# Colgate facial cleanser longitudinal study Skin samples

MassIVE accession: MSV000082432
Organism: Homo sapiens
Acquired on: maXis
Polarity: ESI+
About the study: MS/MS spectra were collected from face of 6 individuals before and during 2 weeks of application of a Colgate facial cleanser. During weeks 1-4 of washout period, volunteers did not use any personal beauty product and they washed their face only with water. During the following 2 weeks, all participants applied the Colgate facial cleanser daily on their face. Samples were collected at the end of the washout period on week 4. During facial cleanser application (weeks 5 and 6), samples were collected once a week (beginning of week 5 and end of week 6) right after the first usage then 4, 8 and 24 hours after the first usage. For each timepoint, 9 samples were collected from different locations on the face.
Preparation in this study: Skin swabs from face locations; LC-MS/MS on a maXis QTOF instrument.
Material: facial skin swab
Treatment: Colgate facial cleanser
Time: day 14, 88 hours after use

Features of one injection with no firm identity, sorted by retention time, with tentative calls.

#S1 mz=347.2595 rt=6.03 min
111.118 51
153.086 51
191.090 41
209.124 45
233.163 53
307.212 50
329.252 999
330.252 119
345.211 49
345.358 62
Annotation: Ion formula probably C19H39O3S+. A better scan would help confirm this.
Fragment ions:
m/z 111.118 C8H15+
m/z 329.252 C19H37O2S+ loss of H2O

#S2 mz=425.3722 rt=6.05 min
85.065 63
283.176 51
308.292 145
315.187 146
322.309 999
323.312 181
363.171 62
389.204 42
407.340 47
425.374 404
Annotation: Tentatively CCCCCCCCC=CCCCCCCCC(=O)NCCC[N+](C)(C)CC(=O)[O-] or a related isomer (C25H48N2O3, [M+H]+).
Structure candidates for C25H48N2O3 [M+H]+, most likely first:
57% CCCCCCCCC=CCCCCCCCC(=O)NCCC[N+](C)(C)CC(=O)[O-]
43% none of these
Fragment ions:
m/z 85.065 C5H9O+
m/z 308.292 C20H38NO+ loss of C5H11NO2
m/z 322.309 C21H40NO+ loss of C4H9NO2
m/z 425.374 precursor

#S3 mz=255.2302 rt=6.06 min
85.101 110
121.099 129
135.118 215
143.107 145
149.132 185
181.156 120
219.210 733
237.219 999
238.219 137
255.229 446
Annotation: Ion C16H31O2+, likely [M+H]+ of C16H30O2; structure open.
Fragment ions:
m/z 85.101 C6H13+ loss of C10H18O2
m/z 135.118 C10H15+ loss of C6H16O2
m/z 143.107 C8H15O2+ loss of C8H16
m/z 219.210 C16H27+ loss of 2 H2O
m/z 237.219 C16H29O+ loss of H2O
m/z 255.229 precursor
